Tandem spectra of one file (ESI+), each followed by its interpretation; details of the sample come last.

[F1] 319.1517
mz 132.044 intensity 8 "C8H6NO+ (loss of C6H13N5O2)"; mz 134.059 intensity 5 "C8H8NO+ (loss of C6H11N5O2)"
mz 136.074 intensity 7 "C8H10NO+ (loss of C6H9N5O2)"; mz 140.081 intensity 6 "C6H10N3O+ (loss of C8H9N3O2)"
mz 151.062 intensity 9 "C6H7N4O+ (loss of C8H12N2O2)"; mz 171.098 intensity 40
mz 187.089 intensity 5; mz 230.093 intensity 6 "C12H12N3O2+ (loss of C2H7N3O)"
mz 231.075 intensity 35 "C12H11N2O3+ (loss of C2H8N4)"; mz 233.138 intensity 16 "C12H17N4O+ (loss of C2H2N2O2)"
mz 257.099 intensity 6; mz 258.155 intensity 8
mz 259.120 intensity 33 "C13H15N4O2+ (loss of CH4N2O)"; mz 260.119 intensity 8
mz 277.129 intensity 100 "C13H17N4O3+ (loss of CH2N2)"; mz 278.134 intensity 14
mz 284.112 intensity 19 "C14H14N5O2+ (loss of H2O + NH3)"; mz 302.125 intensity 40 "C14H16N5O3+ (loss of NH3)"
Interpretation: Tentative composition C14H19N6O3+. Confidence 0.77. RT 2.0 min.

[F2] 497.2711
mz 70.066 intensity 16 "C4H8N+"; mz 127.088 intensity 28
mz 128.092 intensity 7; mz 129.100 intensity 11
mz 133.057 intensity 7; mz 147.077 intensity 23 "C5H11N2O3+"
mz 155.080 intensity 59 "C7H11N2O2+"; mz 156.089 intensity 7
mz 157.094 intensity 7; mz 183.150 intensity 4 "C10H19N2O+"
mz 210.090 intensity 4 "C14H12NO+"; mz 213.088 intensity 21
mz 227.101 intensity 10; mz 230.113 intensity 100 "C9H16N3O4+"
mz 231.115 intensity 14; mz 244.128 intensity 61 "C10H18N3O4+"
mz 245.134 intensity 9; mz 250.154 intensity 6 "C13H20N3O2+"
Interpretation: Tentatively CCC(C)C(NC(=O)C1CCCN1C(=O)CN)C(=O)N1CCCC1C(=O)NC(CC(N)=O)C(=O)O or a related isomer (C22H36N6O7, [M+H]+). Likely class: Polypeptides. Confidence 0.52. RT 2.6 min.
Possible structures for C22H36N6O7 [M+H]+ (probability): CCC(C)C(NC(=O)C1CCCN1C(=O)CN)C(=O)N1CCCC1C(=O)NC(CC(N)=O)C(=O)O: 0.30 | CC(C)CC(NC(=O)C1CCCN1C(=O)CN)C(=O)N1CCCC1C(=O)NC(CC(N)=O)C(=O)O (in silico): 0.10 | other: 0.60

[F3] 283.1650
mz 84.082 intensity 4 "C5H10N+ (loss of C9H13NO4)"; mz 105.069 intensity 5 "C8H9+ (loss of C6H14N2O4)"
mz 109.076 intensity 79 "C6H9N2+ (loss of C8H14O4)"; mz 110.083 intensity 6
mz 139.087 intensity 7 "C7H11N2O+ (loss of C7H12O3)"; mz 149.109 intensity 5
mz 151.088 intensity 5 "C8H11N2O+ (loss of C6H12O3)"; mz 169.097 intensity 33 "C8H13N2O2+ (loss of C6H10O2)"
mz 170.102 intensity 6; mz 195.147 intensity 9 "C11H19N2O+ (loss of C3H4O3)"
mz 222.126 intensity 11; mz 223.144 intensity 93 "C12H19N2O2+ (loss of C2H4O2)"
mz 224.146 intensity 10; mz 235.145 intensity 4 "C13H19N2O2+ (loss of CH4O2)"
mz 265.154 intensity 5 "C14H21N2O3+ (loss of H2O)"; mz 281.185 intensity 20
mz 283.165 intensity 100 "C14H23N2O4+ precursor"
Interpretation: Tentative composition C14H23N2O4+. Another ion of the same compound would help confirm this. Confidence 0.81. RT 2.0 min.

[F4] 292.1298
mz 91.055 intensity 7 "C7H7+"; mz 110.072 intensity 7
mz 119.073 intensity 6; mz 130.065 intensity 10 "C9H8N+ (loss of C5H10N2O4)"
mz 132.081 intensity 13 "C9H10N+ (loss of C5H8N2O4)"; mz 136.076 intensity 9 "C8H10NO+ (loss of C6H8N2O3)"
mz 143.058 intensity 7; mz 144.080 intensity 23 "C10H10N+ (loss of C4H8N2O4)"
mz 146.060 intensity 80 "C9H8NO+ (loss of C5H10N2O3)"; mz 147.061 intensity 6
mz 159.091 intensity 20 "C10H11N2+ (loss of C4H7NO4)"; mz 170.060 intensity 12 "C11H8NO+ (loss of C3H10N2O3)"
mz 188.070 intensity 100 "C11H10NO2+ (loss of C3H8N2O2)"; mz 189.072 intensity 14
mz 198.111 intensity 11 "C10H16NO3+ (loss of C4H2N2O)"; mz 205.096 intensity 8 "C11H13N2O2+ (loss of C3H5NO2)"
mz 212.128 intensity 18; mz 248.127 intensity 9
Interpretation: Tentatively NC(CO)C(=O)NC(Cc1c[nH]c2ccccc12)C(=O)O or a related isomer (C14H17N3O4, [M+H]+). Confidence 0.65. RT 1.5 min.
Possible structures for C14H17N3O4 [M+H]+ (probability): NC(CO)C(=O)NC(Cc1c[nH]c2ccccc12)C(=O)O: 0.65 | other: 0.35

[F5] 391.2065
mz 105.069 intensity 11 "C8H9+"; mz 116.070 intensity 9 "C5H10NO2+"
mz 121.064 intensity 9 "C8H9O+"; mz 129.104 intensity 6 "C6H13N2O+"
mz 164.109 intensity 9; mz 194.120 intensity 6
mz 212.126 intensity 24 "C11H18NO3+ (loss of C6H13NO5)"; mz 213.134 intensity 7
mz 230.138 intensity 100 "C11H20NO4+ (loss of C6H11NO4)"; mz 231.143 intensity 13
mz 242.100 intensity 6 "C11H16NO5+ (loss of C6H15NO3)"; mz 248.148 intensity 7 "C11H22NO5+ (loss of C6H9NO3)"
mz 297.126 intensity 7 "C10H21N2O8+ (loss of C7H10)"; mz 307.164 intensity 30 "C16H23N2O4+ (loss of CH8O4)"
mz 355.187 intensity 26 "C17H27N2O6+ (loss of 2 H2O)"; mz 357.148 intensity 11
mz 373.189 intensity 6; mz 389.171 intensity 8
Interpretation: Ion C17H31N2O8+, likely [M+H]+ of C17H30N2O8; structure open. Confidence 0.89. RT 1.2 min.
Possible structures for C17H30N2O8 [M+H]+ (probability): CC(C)CC(NCC(=O)C(O)C(O)C(O)CO)C(=O)N1CCCC1C(=O)O (in silico): 0.17 | CCC(C)C(NCC(=O)C(O)C(O)C(O)CO)C(=O)N1CCCC1C(=O)O (in silico): 0.03 | other: 0.80

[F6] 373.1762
mz 105.070 intensity 36 "C8H9+"; mz 123.045 intensity 3 "C7H7O2+"
mz 136.074 intensity 7 "C8H10NO+"; mz 166.086 intensity 3 "C9H12NO2+"
mz 184.099 intensity 7; mz 185.106 intensity 20 "C12H13N2+ (loss of C8H12O5)"
mz 186.110 intensity 4; mz 198.110 intensity 9 "C10H16NO3+ (loss of C10H9NO2)"
mz 221.093 intensity 4; mz 225.100 intensity 4 "C14H13N2O+ (loss of C6H12O4)"
mz 251.107 intensity 4 "C17H15O2+ (loss of C3H10N2O3)"; mz 253.129 intensity 5
mz 313.155 intensity 66 "C18H21N2O3+ (loss of C2H4O2)"; mz 314.155 intensity 17
mz 315.159 intensity 4; mz 329.152 intensity 7 "C18H21N2O4+ (loss of C2H4O)"
mz 371.199 intensity 4; mz 373.175 intensity 100 "C20H25N2O5+ precursor"
Interpretation: Tentative composition C20H25N2O5+. This scan alone may not settle the call. Confidence 0.71. RT 2.6 min.

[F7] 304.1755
mz 86.097 intensity 5 "C5H12N+"; mz 110.069 intensity 5
mz 126.093 intensity 10 "C7H12NO+ (loss of C7H14O5)"; mz 128.106 intensity 14 "C7H14NO+ (loss of C7H12O5)"
mz 129.099 intensity 4; mz 136.076 intensity 5 "C8H10NO+ (loss of C6H16O5)"
mz 140.110 intensity 4; mz 147.090 intensity 5
mz 156.066 intensity 14 "C7H10NO3+ (loss of C7H16O3)"; mz 169.072 intensity 4
mz 184.133 intensity 19 "C10H18NO2+ (loss of C4H8O4)"; mz 212.128 intensity 100 "C11H18NO3+ (loss of C3H8O3)"
mz 213.131 intensity 13; mz 245.138 intensity 5 "C12H21O5+ (loss of C2H5NO)"
Interpretation: Tentative composition C14H26NO6+. Confidence 0.59. RT 2.6 min.

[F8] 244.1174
mz 82.066 intensity 3; mz 84.081 intensity 3
mz 85.029 intensity 6 "C4H5O2+ (loss of C7H13NO3)"; mz 95.049 intensity 3
mz 96.044 intensity 5 "C5H6NO+ (loss of C6H12O4)"; mz 96.081 intensity 4 "C6H10N+ (loss of C5H8O5)"
mz 112.075 intensity 9 "C6H10NO+ (loss of C5H8O4)"; mz 114.055 intensity 5 "C5H8NO2+ (loss of C6H10O3)"
mz 114.091 intensity 5 "C6H12NO+ (loss of C5H6O4)"; mz 125.046 intensity 4
mz 128.106 intensity 8 "C7H14NO+ (loss of C4H4O4)"; mz 138.090 intensity 6 "C8H12NO+ (loss of C3H6O4)"
mz 140.070 intensity 6 "C7H10NO2+ (loss of C4H8O3)"; mz 143.057 intensity 27
mz 185.107 intensity 51; mz 186.110 intensity 9
mz 198.112 intensity 100 "C10H16NO3+ (loss of CH2O2)"; mz 199.116 intensity 10
Interpretation: Tentative composition C11H18NO5+. Confidence 0.53. RT 1.6 min.

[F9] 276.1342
mz 99.054 intensity 2; mz 118.065 intensity 8 "C8H8N+ (loss of C6H10N2O3)"
mz 130.063 intensity 4 "C9H8N+ (loss of C5H10N2O3)"; mz 132.081 intensity 8 "C9H10N+ (loss of C5H8N2O3)"
mz 142.065 intensity 5 "C10H8N+ (loss of C4H10N2O3)"; mz 143.071 intensity 3
mz 144.079 intensity 14 "C10H10N+ (loss of C4H8N2O3)"; mz 145.084 intensity 2
mz 146.059 intensity 60 "C9H8NO+ (loss of C5H10N2O2)"; mz 147.063 intensity 4
mz 159.091 intensity 15 "C10H11N2+ (loss of C4H7NO3)"; mz 160.075 intensity 2
mz 160.097 intensity 2; mz 170.060 intensity 8 "C11H8NO+ (loss of C3H10N2O2)"
mz 182.080 intensity 3; mz 188.070 intensity 100 "C11H10NO2+ (loss of C3H8N2O)"
mz 189.074 intensity 10; mz 205.095 intensity 4 "C11H13N2O2+ (loss of C3H5NO)"
Interpretation: Likely Alanyl-tryptophan, CC(N)C(=O)NC(Cc1c[nH]c2ccccc12)C(=O)O or a close isomer (C14H17N3O3, [M+H]+). Confidence 0.71. RT 1.7 min.
Possible structures for C14H17N3O3 [M+H]+ (probability): Alanyl-tryptophan, CC(N)C(=O)NC(Cc1c[nH]c2ccccc12)C(=O)O: 0.71 | other: 0.29

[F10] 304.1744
mz 85.029 intensity 5 "C4H5O2+"; mz 86.096 intensity 12 "C5H12N+"
mz 98.061 intensity 6 "C5H8NO+"; mz 103.054 intensity 11 "C8H7+"
mz 107.050 intensity 8 "C7H7O+ (loss of C7H19NO5)"; mz 126.090 intensity 17 "C7H12NO+ (loss of C7H14O5)"
mz 131.053 intensity 6; mz 143.057 intensity 6
mz 144.066 intensity 27 "C6H10NO3+ (loss of C8H16O3)"; mz 148.073 intensity 6
mz 155.079 intensity 5; mz 166.122 intensity 12 "C10H16NO+ (loss of C4H10O5)"
mz 184.134 intensity 49 "C10H18NO2+ (loss of C4H8O4)"; mz 212.127 intensity 100 "C11H18NO3+ (loss of C3H8O3)"
mz 213.132 intensity 13; mz 243.112 intensity 11
mz 262.105 intensity 11
Interpretation: Tentative composition C14H26NO6+. Confidence 0.59. RT 2.1 min.

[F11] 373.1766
mz 91.057 intensity 4; mz 105.069 intensity 37 "C8H9+"
mz 136.076 intensity 10 "C8H10NO+"; mz 183.097 intensity 4 "C5H15N2O5+ (loss of C15H10)"
mz 184.097 intensity 5 "C9H14NO3+ (loss of C11H11NO2)"; mz 185.106 intensity 19 "C12H13N2+ (loss of C8H12O5)"
mz 198.113 intensity 6 "C10H16NO3+ (loss of C10H9NO2)"; mz 214.145 intensity 5 "C11H20NO3+ (loss of C9H5NO2)"
mz 236.124 intensity 5; mz 281.129 intensity 5 "C17H17N2O2+ (loss of C3H8O3)"
mz 299.140 intensity 5 "C17H19N2O3+ (loss of C3H6O2)"; mz 310.173 intensity 4
mz 311.137 intensity 6 "C18H19N2O3+ (loss of C2H6O2)"; mz 313.154 intensity 77 "C18H21N2O3+ (loss of C2H4O2)"
mz 314.155 intensity 13; mz 329.150 intensity 7 "C18H21N2O4+ (loss of C2H4O)"
mz 371.159 intensity 5; mz 373.176 intensity 100 "C20H25N2O5+ precursor"
Interpretation: Tentative composition C20H25N2O5+. This scan alone may not settle the call. Confidence 0.69. RT 2.6 min.

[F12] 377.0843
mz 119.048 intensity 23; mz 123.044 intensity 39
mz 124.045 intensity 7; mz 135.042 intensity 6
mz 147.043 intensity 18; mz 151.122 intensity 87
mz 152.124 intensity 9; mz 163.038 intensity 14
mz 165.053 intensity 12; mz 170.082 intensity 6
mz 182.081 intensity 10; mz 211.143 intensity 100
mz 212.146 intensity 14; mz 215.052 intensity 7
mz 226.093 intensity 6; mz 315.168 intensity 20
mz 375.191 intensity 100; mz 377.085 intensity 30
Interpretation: Composition C16H18NaO9+; not identified further. Another ion of the same compound would help confirm this. Much of the strong signal is not assigned to this ion. RT 2.2 min.

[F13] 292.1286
mz 110.071 intensity 4; mz 118.063 intensity 5
mz 120.080 intensity 7 "C8H10N+ (loss of C6H8N2O4)"; mz 129.102 intensity 4
mz 130.064 intensity 11 "C9H8N+ (loss of C5H10N2O4)"; mz 132.080 intensity 9 "C9H10N+ (loss of C5H8N2O4)"
mz 136.077 intensity 6; mz 142.067 intensity 3
mz 144.080 intensity 15 "C10H10N+ (loss of C4H8N2O4)"; mz 146.060 intensity 56 "C9H8NO+ (loss of C5H10N2O3)"
mz 147.064 intensity 4; mz 158.084 intensity 5
mz 159.092 intensity 18 "C10H11N2+ (loss of C4H7NO4)"; mz 170.061 intensity 6
mz 188.070 intensity 100 "C11H10NO2+ (loss of C3H8N2O2)"; mz 189.072 intensity 8
mz 205.097 intensity 5 "C11H13N2O2+ (loss of C3H5NO2)"; mz 212.126 intensity 7
Interpretation: Tentatively NC(CO)C(=O)NC(Cc1c[nH]c2ccccc12)C(=O)O or a related isomer (C14H17N3O4, [M+H]+). Confidence 0.67. RT 1.5 min.
Possible structures for C14H17N3O4 [M+H]+ (probability): NC(CO)C(=O)NC(Cc1c[nH]c2ccccc12)C(=O)O: 0.67 | other: 0.33

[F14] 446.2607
mz 101.071 intensity 22 "C4H9N2O+"; mz 117.105 intensity 6
mz 118.085 intensity 8 "C5H12NO2+"; mz 128.107 intensity 10 "C7H14NO+"
mz 129.104 intensity 10 "C6H13N2O+"; mz 173.128 intensity 100 "C8H17N2O2+"
mz 174.132 intensity 13; mz 183.113 intensity 58 "C9H15N2O2+"
mz 184.114 intensity 7; mz 201.123 intensity 19 "C9H17N2O3+"
mz 211.108 intensity 7 "C10H15N2O3+"; mz 228.135 intensity 80 "C10H18N3O3+"
mz 229.118 intensity 46 "C10H17N2O4+"; mz 246.144 intensity 14 "C10H20N3O4+"
mz 259.118 intensity 30 "C12H19O6+ (loss of C7H17N5O)"; mz 265.143 intensity 7 "C15H21O4+ (loss of C4H15N5O3)"
mz 302.124 intensity 11 "C13H20NO7+ (loss of C6H16N4)"; mz 406.174 intensity 9
Interpretation: Ion C19H36N5O7+, likely [M+H]+ of C19H35N5O7; structure open. Confidence 0.88. RT 2.1 min.

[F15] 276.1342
mz 118.064 intensity 8 "C8H8N+ (loss of C6H10N2O3)"; mz 130.065 intensity 4 "C9H8N+ (loss of C5H10N2O3)"
mz 132.080 intensity 7 "C9H10N+ (loss of C5H8N2O3)"; mz 142.065 intensity 3
mz 143.072 intensity 3; mz 144.080 intensity 17 "C10H10N+ (loss of C4H8N2O3)"
mz 145.083 intensity 1; mz 146.060 intensity 65 "C9H8NO+ (loss of C5H10N2O2)"
mz 147.063 intensity 6; mz 158.083 intensity 1
mz 159.091 intensity 14 "C10H11N2+ (loss of C4H7NO3)"; mz 160.075 intensity 1
mz 160.094 intensity 2; mz 170.059 intensity 9 "C11H8NO+ (loss of C3H10N2O2)"
mz 182.081 intensity 8 "C9H12NO3+ (loss of C5H6N2)"; mz 188.070 intensity 100 "C11H10NO2+ (loss of C3H8N2O)"
mz 189.074 intensity 10; mz 205.095 intensity 3
Interpretation: Likely Alanyl-tryptophan, CC(N)C(=O)NC(Cc1c[nH]c2ccccc12)C(=O)O or a close isomer (C14H17N3O3, [M+H]+). Confidence 0.71. RT 1.8 min.
Possible structures for C14H17N3O3 [M+H]+ (probability): Alanyl-tryptophan, CC(N)C(=O)NC(Cc1c[nH]c2ccccc12)C(=O)O: 0.71 | other: 0.29

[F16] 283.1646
mz 86.097 intensity 4; mz 108.072 intensity 4
mz 109.075 intensity 55 "C6H9N2+ (loss of C8H14O4)"; mz 169.096 intensity 35 "C8H13N2O2+ (loss of C6H10O2)"
mz 195.147 intensity 9 "C11H19N2O+ (loss of C3H4O3)"; mz 209.126 intensity 5 "C11H17N2O2+ (loss of C3H6O2)"
mz 221.129 intensity 4; mz 222.128 intensity 16
mz 223.143 intensity 100 "C12H19N2O2+ (loss of C2H4O2)"; mz 224.147 intensity 15
mz 253.152 intensity 7 "C13H21N2O3+ (loss of CH2O)"; mz 266.178 intensity 4
mz 281.184 intensity 11; mz 283.164 intensity 87 "C14H23N2O4+ precursor"
Interpretation: Tentative composition C14H23N2O4+. Another ion of the same compound would help confirm this. Confidence 0.89. RT 2.1 min.

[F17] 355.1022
mz 105.071 intensity 4; mz 117.032 intensity 4 "C8H5O+"
mz 135.044 intensity 16 "C8H7O2+"; mz 136.049 intensity 1
mz 145.028 intensity 13 "C9H5O2+"; mz 146.031 intensity 1
mz 163.038 intensity 100 "C9H7O3+ caffeoyl acylium"; mz 164.042 intensity 8
mz 251.102 intensity 2; mz 353.211 intensity 1
Interpretation: Likely Chlorogenic Acid, O=C(C=Cc1ccc(O)c(O)c1)OC1CC(O)(C(=O)O)CC(O)C1O (C16H18O9, [M+H]+). Likely class: Cinnamic acids and derivatives. Confidence 0.71. RT 2.3 min.
Possible structures for C16H18O9 [M+H]+ (probability): Chlorogenic Acid, O=C(C=Cc1ccc(O)c(O)c1)OC1CC(O)(C(=O)O)CC(O)C1O: 0.71 | Cryptochlorogenic acid, O=C(C=Cc1ccc(O)c(O)c1)OC1C(O)CC(O)(C(=O)O)CC1O: 0.04 | other: 0.25

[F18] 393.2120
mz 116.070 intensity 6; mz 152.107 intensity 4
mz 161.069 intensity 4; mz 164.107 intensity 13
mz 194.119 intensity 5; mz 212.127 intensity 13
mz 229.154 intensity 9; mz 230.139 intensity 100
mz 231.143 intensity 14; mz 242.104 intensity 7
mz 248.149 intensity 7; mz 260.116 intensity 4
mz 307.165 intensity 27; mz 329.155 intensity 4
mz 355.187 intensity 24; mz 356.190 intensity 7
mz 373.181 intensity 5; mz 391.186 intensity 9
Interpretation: Tentative composition C17H31N2O8+. What was isolated is the M+2 isotope of that ion. Confidence 0.66. RT 1.2 min.

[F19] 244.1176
mz 84.082 intensity 3; mz 85.029 intensity 5 "C4H5O2+ (loss of C7H13NO3)"
mz 95.050 intensity 3; mz 96.044 intensity 6 "C5H6NO+ (loss of C6H12O4)"
mz 96.080 intensity 4; mz 97.052 intensity 4
mz 112.075 intensity 9 "C6H10NO+ (loss of C5H8O4)"; mz 114.054 intensity 4 "C5H8NO2+ (loss of C6H10O3)"
mz 114.091 intensity 5 "C6H12NO+ (loss of C5H6O4)"; mz 128.107 intensity 7 "C7H14NO+ (loss of C4H4O4)"
mz 138.090 intensity 4 "C8H12NO+ (loss of C3H6O4)"; mz 140.070 intensity 6 "C7H10NO2+ (loss of C4H8O3)"
mz 143.057 intensity 23; mz 180.102 intensity 3
mz 185.107 intensity 79; mz 186.110 intensity 10
mz 198.112 intensity 100 "C10H16NO3+ (loss of CH2O2)"; mz 199.116 intensity 9
Interpretation: Tentative composition C11H18NO5+. Confidence 0.53. RT 1.6 min.

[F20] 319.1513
mz 112.088 intensity 5; mz 132.046 intensity 7 "C8H6NO+ (loss of C6H13N5O2)"
mz 136.075 intensity 5 "C8H10NO+ (loss of C6H9N5O2)"; mz 150.052 intensity 10
mz 152.066 intensity 5; mz 171.099 intensity 18
mz 187.089 intensity 4; mz 231.077 intensity 21 "C12H11N2O3+ (loss of C2H8N4)"
mz 232.079 intensity 5; mz 233.139 intensity 10 "C12H17N4O+ (loss of C2H2N2O2)"
mz 259.119 intensity 35 "C13H15N4O2+ (loss of CH4N2O)"; mz 277.129 intensity 100 "C13H17N4O3+ (loss of CH2N2)"
mz 278.133 intensity 7; mz 284.113 intensity 15 "C14H14N5O2+ (loss of H2O + NH3)"
mz 302.125 intensity 22 "C14H16N5O3+ (loss of NH3)"; mz 303.127 intensity 7
mz 317.156 intensity 4; mz 319.152 intensity 9 "C14H19N6O3+ precursor"
Interpretation: Tentative composition C14H19N6O3+. Confidence 0.77. RT 2.0 min.

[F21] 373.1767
mz 105.071 intensity 12 "C8H9+"; mz 110.071 intensity 4
mz 120.082 intensity 4 "C8H10N+"; mz 130.052 intensity 6
mz 136.074 intensity 6 "C8H10NO+"; mz 150.088 intensity 4
mz 157.107 intensity 4; mz 184.096 intensity 4 "C9H14NO3+ (loss of C11H11NO2)"
mz 185.105 intensity 15 "C12H13N2+ (loss of C8H12O5)"; mz 198.114 intensity 9
mz 210.111 intensity 8 "C11H16NO3+ (loss of C9H9NO2)"; mz 245.128 intensity 4 "C14H17N2O2+ (loss of C6H8O3)"
mz 253.130 intensity 8; mz 299.138 intensity 6 "C17H19N2O3+ (loss of C3H6O2)"
mz 313.156 intensity 76 "C18H21N2O3+ (loss of C2H4O2)"; mz 314.157 intensity 10
mz 329.153 intensity 6; mz 373.176 intensity 100 "C20H25N2O5+ precursor"
Interpretation: Tentative composition C20H25N2O5+. This scan alone may not settle the call. Confidence 0.69. RT 2.6 min.

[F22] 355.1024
mz 89.039 intensity 1; mz 105.070 intensity 9 "C8H9+"
mz 117.034 intensity 4 "C8H5O+"; mz 135.044 intensity 15 "C8H7O2+"
mz 136.046 intensity 2; mz 145.028 intensity 14 "C9H5O2+"
mz 146.032 intensity 1; mz 163.038 intensity 100 "C9H7O3+ caffeoyl acylium"
mz 164.042 intensity 9; mz 165.044 intensity 1
mz 181.047 intensity 1; mz 251.102 intensity 2
Interpretation: Likely Chlorogenic Acid, O=C(C=Cc1ccc(O)c(O)c1)OC1CC(O)(C(=O)O)CC(O)C1O (C16H18O9, [M+H]+). Confidence 0.71. RT 2.2 min.
Possible structures for C16H18O9 [M+H]+ (probability): Chlorogenic Acid, O=C(C=Cc1ccc(O)c(O)c1)OC1CC(O)(C(=O)O)CC(O)C1O: 0.71 | Cryptochlorogenic acid, O=C(C=Cc1ccc(O)c(O)c1)OC1C(O)CC(O)(C(=O)O)CC1O: 0.04 | other: 0.25

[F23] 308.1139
mz 84.044 intensity 6 "C4H6NO+"; mz 107.049 intensity 7 "C7H7O+"
mz 119.048 intensity 8 "C8H7O+ (loss of C7H11NO5)"; mz 121.064 intensity 10 "C8H9O+ (loss of C7H9NO5)"
mz 123.044 intensity 15 "C7H7O2+ (loss of C8H11NO4)"; mz 135.057 intensity 8
mz 136.076 intensity 8 "C8H10NO+ (loss of C7H8O5)"; mz 146.060 intensity 12 "C9H8NO+ (loss of C6H10O5)"
mz 147.041 intensity 7; mz 148.074 intensity 12 "C9H10NO+ (loss of C6H8O5)"
mz 159.092 intensity 6; mz 160.076 intensity 9 "C10H10NO+ (loss of C5H8O5)"
mz 176.071 intensity 16 "C10H10NO2+ (loss of C5H8O4)"; mz 204.064 intensity 6 "C11H10NO3+ (loss of C4H8O3)"
mz 207.110 intensity 6; mz 219.115 intensity 7
mz 262.107 intensity 100 "C14H16NO4+ (loss of CH2O2)"; mz 263.111 intensity 12
Interpretation: Tentative composition C15H18NO6+. Confidence 0.76. RT 1.9 min.

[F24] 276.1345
mz 118.065 intensity 9 "C8H8N+ (loss of C6H10N2O3)"; mz 130.064 intensity 6 "C9H8N+ (loss of C5H10N2O3)"
mz 132.081 intensity 8 "C9H10N+ (loss of C5H8N2O3)"; mz 142.067 intensity 2
mz 143.073 intensity 3; mz 144.081 intensity 12 "C10H10N+ (loss of C4H8N2O3)"
mz 145.083 intensity 3; mz 146.059 intensity 65 "C9H8NO+ (loss of C5H10N2O2)"
mz 147.064 intensity 7; mz 159.090 intensity 15 "C10H11N2+ (loss of C4H7NO3)"
mz 160.094 intensity 3; mz 170.059 intensity 10 "C11H8NO+ (loss of C3H10N2O2)"
mz 188.030 intensity 2; mz 188.070 intensity 100 "C11H10NO2+ (loss of C3H8N2O)"
mz 189.074 intensity 9; mz 190.074 intensity 2
mz 205.098 intensity 5 "C11H13N2O2+ (loss of C3H5NO)"; mz 260.102 intensity 3
Interpretation: Likely Alanyl-tryptophan, CC(N)C(=O)NC(Cc1c[nH]c2ccccc12)C(=O)O or a close isomer (C14H17N3O3, [M+H]+). Confidence 0.71. RT 1.7 min.
Possible structures for C14H17N3O3 [M+H]+ (probability): Alanyl-tryptophan, CC(N)C(=O)NC(Cc1c[nH]c2ccccc12)C(=O)O: 0.71 | other: 0.29

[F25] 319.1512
mz 111.055 intensity 5 "C5H7N2O+"; mz 129.100 intensity 8
mz 132.044 intensity 5 "C8H6NO+ (loss of C6H13N5O2)"; mz 136.076 intensity 8 "C8H10NO+ (loss of C6H9N5O2)"
mz 150.054 intensity 5 "C8H8NO2+ (loss of C6H11N5O)"; mz 151.062 intensity 8 "C6H7N4O+ (loss of C8H12N2O2)"
mz 187.084 intensity 5; mz 231.076 intensity 32 "C12H11N2O3+ (loss of C2H8N4)"
mz 233.140 intensity 6 "C12H17N4O+ (loss of C2H2N2O2)"; mz 259.118 intensity 38 "C13H15N4O2+ (loss of CH4N2O)"
mz 260.119 intensity 5; mz 277.128 intensity 100 "C13H17N4O3+ (loss of CH2N2)"
mz 278.133 intensity 14; mz 284.115 intensity 20 "C14H14N5O2+ (loss of H2O + NH3)"
mz 302.124 intensity 35 "C14H16N5O3+ (loss of NH3)"; mz 303.128 intensity 5
mz 317.146 intensity 5; mz 319.150 intensity 10
Interpretation: Tentative composition C14H19N6O3+. Confidence 0.77. RT 2.1 min.

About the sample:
Source given for the study: food metagenome
Instrument: maXis
Method: C18 RP-UHPLC, positive mode LC-MS/MS, Bruker maXis Impact
Extract: ethanol
Food description: potato puree
Material: White_potato_from_fresh_mashed_made_with_milk
Dataset: GFOP - Food - Plate22 grain complex
